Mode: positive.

{"title": 1, "precursor": 395.1914, "MZ": [56.9657,81.0707,91.0548,98.9759,119.0496,121.0651,123.0808,147.0442,147.0806,239.0227], "height": [0.675,0.328,1.000,0.344,0.312,0.519,0.536,0.830,0.534,0.576], "label": ["","C6H9+","C7H7+","","C8H7O+","C8H9O+","C8H11O+","C9H7O2+","C10H11O+",""]}
-> Tentative composition C17H31O10+. Confidence 0.58. Collision energy 27.5.

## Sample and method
Source given for the study: Biancaea decapetala
Acquired on: Q Exactive
Title: Reference metabolome of Biancaea decapetala, several tissues, redundant spectra removed
